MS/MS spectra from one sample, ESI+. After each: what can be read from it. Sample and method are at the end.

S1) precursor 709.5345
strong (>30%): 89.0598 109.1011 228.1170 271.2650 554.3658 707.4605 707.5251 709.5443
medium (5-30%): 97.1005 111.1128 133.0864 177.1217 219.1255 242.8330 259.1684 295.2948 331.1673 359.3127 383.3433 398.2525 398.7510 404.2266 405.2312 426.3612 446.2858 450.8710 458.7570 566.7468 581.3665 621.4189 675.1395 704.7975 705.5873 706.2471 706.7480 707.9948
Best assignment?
Fragments with one fitting formula: 97.1005 C7H13+, 89.0598 C4H9O2+. Often a marker: 89.0598 (polyethylene glycol unit); isomers are possible. It comes off at 482 s.

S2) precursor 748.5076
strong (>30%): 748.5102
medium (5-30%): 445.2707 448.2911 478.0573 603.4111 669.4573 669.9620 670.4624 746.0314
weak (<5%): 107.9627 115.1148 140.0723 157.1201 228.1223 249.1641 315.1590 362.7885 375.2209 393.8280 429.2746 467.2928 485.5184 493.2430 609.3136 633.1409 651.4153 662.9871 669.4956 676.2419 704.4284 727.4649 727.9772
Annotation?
Precursor loses C6H6 to 670.4624. Fragments with one fitting formula: 140.0723 C7H10NO2+. It comes off at 560 s.

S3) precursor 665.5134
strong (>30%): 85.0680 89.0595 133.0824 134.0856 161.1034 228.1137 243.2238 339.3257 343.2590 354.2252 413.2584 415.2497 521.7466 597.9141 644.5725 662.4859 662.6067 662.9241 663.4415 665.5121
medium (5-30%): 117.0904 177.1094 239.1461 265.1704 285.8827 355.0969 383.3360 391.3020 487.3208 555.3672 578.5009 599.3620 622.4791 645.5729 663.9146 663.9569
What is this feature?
Fragments with one fitting formula: 89.0595 C4H9O2+. Often a marker: 89.0595 (polyethylene glycol unit); isomers are possible. It comes off at 483 s.

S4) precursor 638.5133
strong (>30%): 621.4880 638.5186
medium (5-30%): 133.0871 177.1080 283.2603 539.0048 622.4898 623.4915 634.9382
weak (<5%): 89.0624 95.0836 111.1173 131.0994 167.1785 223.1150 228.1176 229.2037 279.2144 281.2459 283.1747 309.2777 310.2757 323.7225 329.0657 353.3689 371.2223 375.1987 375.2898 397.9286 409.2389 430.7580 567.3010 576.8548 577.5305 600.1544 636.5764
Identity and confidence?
Precursor loses NH3 to 621.4880. Fragments with one fitting formula: 167.1785 C12H23+, 111.1173 C8H15+. It comes off at 484 s.

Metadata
Sample origin: Homo sapiens
Mass spectrometer: maXis
Preparation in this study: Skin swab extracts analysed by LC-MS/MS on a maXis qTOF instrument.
This injection: material: skin swab extract
Study: skin swabs
MassIVE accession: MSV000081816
